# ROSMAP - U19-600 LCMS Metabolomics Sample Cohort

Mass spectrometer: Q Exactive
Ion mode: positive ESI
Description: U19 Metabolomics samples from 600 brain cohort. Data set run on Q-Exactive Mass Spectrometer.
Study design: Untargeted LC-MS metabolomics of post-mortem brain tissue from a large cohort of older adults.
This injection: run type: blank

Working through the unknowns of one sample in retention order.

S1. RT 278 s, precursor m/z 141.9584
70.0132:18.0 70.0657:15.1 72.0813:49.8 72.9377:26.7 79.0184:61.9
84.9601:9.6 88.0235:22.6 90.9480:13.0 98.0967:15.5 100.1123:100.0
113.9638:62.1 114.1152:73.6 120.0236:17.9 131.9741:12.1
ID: Likely iron adduct ion: FeC3H4NO2+. A better scan would help confirm this.

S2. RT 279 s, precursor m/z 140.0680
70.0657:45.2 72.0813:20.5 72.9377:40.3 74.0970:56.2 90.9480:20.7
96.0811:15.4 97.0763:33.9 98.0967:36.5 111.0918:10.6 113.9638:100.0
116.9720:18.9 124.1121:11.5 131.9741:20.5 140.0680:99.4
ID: Not annotated.

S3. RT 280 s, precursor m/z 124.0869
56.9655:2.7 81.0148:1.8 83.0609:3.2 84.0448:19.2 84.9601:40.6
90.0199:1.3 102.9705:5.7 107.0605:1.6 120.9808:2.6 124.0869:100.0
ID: Composition C6H10N3+; not identified further. A better scan would help confirm this.

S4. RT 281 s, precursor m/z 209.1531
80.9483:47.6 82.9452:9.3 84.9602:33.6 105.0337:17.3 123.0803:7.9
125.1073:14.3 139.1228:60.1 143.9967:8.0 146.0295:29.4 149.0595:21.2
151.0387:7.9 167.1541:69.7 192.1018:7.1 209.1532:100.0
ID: Tentative composition C13H21O2+. A better scan would help confirm this. Much of the strong signal is not assigned to this ion.

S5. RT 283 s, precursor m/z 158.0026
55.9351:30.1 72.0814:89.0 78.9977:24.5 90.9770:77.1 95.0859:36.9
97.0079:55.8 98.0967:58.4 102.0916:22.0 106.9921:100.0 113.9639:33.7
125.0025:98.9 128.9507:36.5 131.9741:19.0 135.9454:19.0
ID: Not annotated.

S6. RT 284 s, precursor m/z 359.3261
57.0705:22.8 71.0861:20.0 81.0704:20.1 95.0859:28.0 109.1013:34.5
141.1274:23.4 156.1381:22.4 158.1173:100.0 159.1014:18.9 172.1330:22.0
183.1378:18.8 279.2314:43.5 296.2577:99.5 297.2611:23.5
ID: Tentative composition C20H43N2O3+.
Peak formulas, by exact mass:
- 57.0705 = C4H9+
- 71.0861 = C5H11+
- 81.0704 = C6H9+
- 95.0859 = C7H11+
- 109.1013 = C8H13+
- 141.1274 = C9H17O+
- 156.1381 = C9H18NO+
- 158.1173 = C8H16NO2+
- 159.1014 = C8H15O3+
- 172.1330 = C9H18NO2+ loss of C11H25NO
- 183.1378 = C11H19O2+ loss of C9H24N2O

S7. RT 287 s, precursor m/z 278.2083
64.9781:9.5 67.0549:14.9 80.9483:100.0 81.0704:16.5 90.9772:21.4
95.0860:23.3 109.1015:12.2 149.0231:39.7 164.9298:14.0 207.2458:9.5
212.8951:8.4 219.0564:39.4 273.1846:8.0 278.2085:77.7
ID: Composition C15H29NNaO2+; not identified further. This ion alone may not settle the call.

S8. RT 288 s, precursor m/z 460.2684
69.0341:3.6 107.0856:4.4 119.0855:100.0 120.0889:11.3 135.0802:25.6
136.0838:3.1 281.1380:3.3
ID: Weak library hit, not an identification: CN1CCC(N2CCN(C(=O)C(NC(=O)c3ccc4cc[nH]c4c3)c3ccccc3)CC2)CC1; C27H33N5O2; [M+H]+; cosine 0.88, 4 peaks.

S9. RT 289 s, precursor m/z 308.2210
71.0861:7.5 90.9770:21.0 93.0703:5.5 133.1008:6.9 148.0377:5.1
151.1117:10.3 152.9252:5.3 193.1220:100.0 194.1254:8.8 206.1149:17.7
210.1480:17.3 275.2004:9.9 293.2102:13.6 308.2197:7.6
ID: Tentative composition C18H30NO3+. This ion alone may not settle the call.
Peak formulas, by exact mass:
- 71.0861 = C5H11+
- 93.0703 = C7H9+
- 133.1008 = C10H13+ loss of C8H17NO3
- 151.1117 = C10H15O+ loss of C8H15NO2
- 193.1220 = C12H17O2+ loss of C6H13NO
- 308.2197 = precursor

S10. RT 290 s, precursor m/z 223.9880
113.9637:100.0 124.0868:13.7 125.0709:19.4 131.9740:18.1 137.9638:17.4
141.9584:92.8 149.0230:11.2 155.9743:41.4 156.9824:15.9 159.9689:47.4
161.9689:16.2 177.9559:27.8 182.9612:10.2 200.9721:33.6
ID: Reads as inorganic or metal-containing ion.

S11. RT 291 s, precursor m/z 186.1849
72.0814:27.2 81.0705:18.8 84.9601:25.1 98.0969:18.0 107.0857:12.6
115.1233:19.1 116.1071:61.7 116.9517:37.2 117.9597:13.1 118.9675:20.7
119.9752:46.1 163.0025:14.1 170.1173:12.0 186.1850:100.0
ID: Composition C11H24NO+; not identified further.

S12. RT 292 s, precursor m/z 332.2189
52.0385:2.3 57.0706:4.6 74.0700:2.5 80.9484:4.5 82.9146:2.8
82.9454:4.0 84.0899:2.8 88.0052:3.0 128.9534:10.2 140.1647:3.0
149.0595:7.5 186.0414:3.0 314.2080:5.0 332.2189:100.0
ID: Tentative composition C18H31NNaO3+. A better scan would help confirm this.

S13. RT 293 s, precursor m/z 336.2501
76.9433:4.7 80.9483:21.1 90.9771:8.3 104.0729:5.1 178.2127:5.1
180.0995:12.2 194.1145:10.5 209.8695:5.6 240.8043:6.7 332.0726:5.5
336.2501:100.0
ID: Tentative composition C18H35NNaO3+. A better scan would help confirm this.

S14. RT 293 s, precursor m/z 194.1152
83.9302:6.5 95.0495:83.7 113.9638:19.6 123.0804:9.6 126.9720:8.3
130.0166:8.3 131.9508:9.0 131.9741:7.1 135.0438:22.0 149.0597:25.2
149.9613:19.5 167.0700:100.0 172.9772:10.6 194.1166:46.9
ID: Reads as inorganic or metal-containing ion. A better scan would help confirm this.

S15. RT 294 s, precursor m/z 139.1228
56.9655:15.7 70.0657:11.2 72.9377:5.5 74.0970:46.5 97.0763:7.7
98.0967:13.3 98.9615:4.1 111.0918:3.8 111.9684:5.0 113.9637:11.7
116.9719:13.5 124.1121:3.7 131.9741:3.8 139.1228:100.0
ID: Tentative composition C8H15N2+. The call may need more than this one scan.
Peak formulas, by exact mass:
- 70.0657 = C4H8N+ loss of C4H7N
- 74.0970 = C4H12N+ loss of C4H3N
- 97.0763 = C5H9N2+ loss of C3H6
- 98.0967 = C6H12N+ loss of C2H3N
- 111.0918 = C6H11N2+ loss of C2H4
- 139.1228 = precursor
Structure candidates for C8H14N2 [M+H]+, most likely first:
- 5-methyl-6-propyl-2,3-dihydropyrazine, CCCC1=NCCN=C1C: 0.17
- other: 0.83

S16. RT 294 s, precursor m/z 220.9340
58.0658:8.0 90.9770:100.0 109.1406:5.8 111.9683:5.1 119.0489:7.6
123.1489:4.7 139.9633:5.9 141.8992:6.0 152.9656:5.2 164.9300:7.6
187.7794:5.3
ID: Reads as inorganic or metal-containing ion. A better scan would help confirm this.

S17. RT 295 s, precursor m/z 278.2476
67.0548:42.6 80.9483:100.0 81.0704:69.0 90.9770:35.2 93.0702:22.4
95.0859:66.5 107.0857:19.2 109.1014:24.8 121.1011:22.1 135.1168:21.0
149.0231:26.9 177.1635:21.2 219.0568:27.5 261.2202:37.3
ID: Composition C18H32NO+; not identified further.
Peak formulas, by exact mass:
- 67.0548 = C5H7+
- 81.0704 = C6H9+ loss of C12H23NO
- 93.0702 = C7H9+ loss of C11H23NO
- 95.0859 = C7H11+ loss of C11H21NO
- 107.0857 = C8H11+ loss of C10H21NO
- 109.1014 = C8H13+ loss of C10H19NO
- 121.1011 = C9H13+ loss of C9H19NO
- 135.1168 = C10H15+ loss of C8H17NO
- 177.1635 = C13H21+ loss of C5H11NO

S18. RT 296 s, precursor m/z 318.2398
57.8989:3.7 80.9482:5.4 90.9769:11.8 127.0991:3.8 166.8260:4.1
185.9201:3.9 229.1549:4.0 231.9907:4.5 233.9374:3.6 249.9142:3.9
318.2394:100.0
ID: Tentative composition C18H33NNaO2+. This ion alone may not settle the call.

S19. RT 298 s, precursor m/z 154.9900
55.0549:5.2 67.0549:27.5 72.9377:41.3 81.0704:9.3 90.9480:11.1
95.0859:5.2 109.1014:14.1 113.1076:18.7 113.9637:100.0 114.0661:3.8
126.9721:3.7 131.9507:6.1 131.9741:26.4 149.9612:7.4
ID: Likely iron adduct ion: FeC4H7N2O+.

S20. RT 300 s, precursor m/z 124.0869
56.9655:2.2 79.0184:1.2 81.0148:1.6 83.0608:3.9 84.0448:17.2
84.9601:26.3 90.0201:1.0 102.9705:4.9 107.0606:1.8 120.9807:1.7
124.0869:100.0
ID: Tentative composition C6H10N3+. A better scan would help confirm this.

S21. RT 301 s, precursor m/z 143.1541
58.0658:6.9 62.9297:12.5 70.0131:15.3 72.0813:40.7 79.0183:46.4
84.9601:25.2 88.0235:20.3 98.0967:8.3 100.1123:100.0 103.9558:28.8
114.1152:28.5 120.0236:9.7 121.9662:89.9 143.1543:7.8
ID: Ion C8H19N2+, likely [M+H]+ of C8H18N2; structure open. Much of the strong signal is not assigned to this ion.

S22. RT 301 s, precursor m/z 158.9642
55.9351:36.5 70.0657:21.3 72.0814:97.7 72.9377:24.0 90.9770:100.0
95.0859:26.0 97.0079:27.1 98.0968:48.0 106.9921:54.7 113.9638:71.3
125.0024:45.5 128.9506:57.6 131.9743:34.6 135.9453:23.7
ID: Reads as inorganic or metal-containing ion. A better scan would help confirm this.

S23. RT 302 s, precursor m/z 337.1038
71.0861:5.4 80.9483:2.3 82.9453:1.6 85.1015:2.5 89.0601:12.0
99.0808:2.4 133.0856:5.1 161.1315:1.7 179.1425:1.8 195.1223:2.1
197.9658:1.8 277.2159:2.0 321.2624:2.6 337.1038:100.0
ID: Tentative composition C18H18NaO5+. A better scan would help confirm this.
Peak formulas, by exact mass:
- 71.0861 = C5H11+
- 85.1015 = C6H13+
- 99.0808 = C6H11O+
- 337.1038 = precursor

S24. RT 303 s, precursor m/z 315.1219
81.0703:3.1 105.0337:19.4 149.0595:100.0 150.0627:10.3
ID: Likely Diethylene glycol dibenzoate, O=C(OCCOCCOC(=O)c1ccccc1)c1ccccc1 (C18H18O5, [M+H]+).
Peak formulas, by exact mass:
- 105.0337 = C7H5O+ benzoyl
- 149.0595 = C9H9O2+ (piece *CCOC(=O)c1ccccc1)
Structure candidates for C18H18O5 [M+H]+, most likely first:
- Diethylene glycol dibenzoate, O=C(OCCOCCOC(=O)c1ccccc1)c1ccccc1: 0.83
- other: 0.17

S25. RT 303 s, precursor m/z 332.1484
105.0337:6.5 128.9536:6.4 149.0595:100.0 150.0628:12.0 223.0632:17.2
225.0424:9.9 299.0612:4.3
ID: Likely Diethylene glycol dibenzoate, O=C(OCCOCCOC(=O)c1ccccc1)c1ccccc1 (C18H18O5, [M+NH4]+). Likely class: Benzene and substituted derivatives. A better scan would help confirm this.
Peak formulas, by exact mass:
- 105.0337 = C7H5O+ benzoyl
- 149.0595 = C9H9O2+ (piece *CCOC(=O)c1ccccc1)
Structure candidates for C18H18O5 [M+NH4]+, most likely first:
- Diethylene glycol dibenzoate, O=C(OCCOCCOC(=O)c1ccccc1)c1ccccc1: 0.81
- other: 0.19

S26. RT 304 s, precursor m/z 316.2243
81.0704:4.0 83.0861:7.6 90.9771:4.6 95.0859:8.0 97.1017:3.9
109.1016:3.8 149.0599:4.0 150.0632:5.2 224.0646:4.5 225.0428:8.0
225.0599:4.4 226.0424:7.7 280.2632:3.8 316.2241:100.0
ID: Composition C18H31NNaO2+; not identified further. This ion alone may not settle the call.

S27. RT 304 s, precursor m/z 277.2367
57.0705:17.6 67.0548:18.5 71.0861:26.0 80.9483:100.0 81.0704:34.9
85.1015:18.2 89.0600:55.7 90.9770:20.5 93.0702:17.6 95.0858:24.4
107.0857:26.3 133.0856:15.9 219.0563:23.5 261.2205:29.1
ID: Ion C15H33O4+, likely [M+H]+ of C15H32O4; structure open.
Peak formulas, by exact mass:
- 57.0705 = C4H9+
- 67.0548 = C5H7+
- 71.0861 = C5H11+
- 81.0704 = C6H9+ loss of C9H24O4
- 85.1015 = C6H13+ loss of C9H20O4
- 93.0702 = C7H9+ loss of C8H24O4
- 95.0858 = C7H11+ loss of C8H22O4
- 107.0857 = C8H11+ loss of C7H22O4
Structure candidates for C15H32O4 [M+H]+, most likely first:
- 2-[2-(2-nonoxyethoxy)ethoxy]ethanol, CCCCCCCCCOCCOCCOCCO: 0.27
- other: 0.73

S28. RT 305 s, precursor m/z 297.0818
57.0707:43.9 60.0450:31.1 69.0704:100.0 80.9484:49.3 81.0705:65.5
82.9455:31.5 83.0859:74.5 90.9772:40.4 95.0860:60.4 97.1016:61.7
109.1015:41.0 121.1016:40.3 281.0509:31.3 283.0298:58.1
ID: No annotation.

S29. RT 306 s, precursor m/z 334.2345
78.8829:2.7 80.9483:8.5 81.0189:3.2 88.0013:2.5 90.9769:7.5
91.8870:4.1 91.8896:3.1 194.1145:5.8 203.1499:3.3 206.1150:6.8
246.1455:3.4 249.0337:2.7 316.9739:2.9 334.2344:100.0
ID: Tentative composition C18H33NNaO3+. This ion alone may not settle the call.
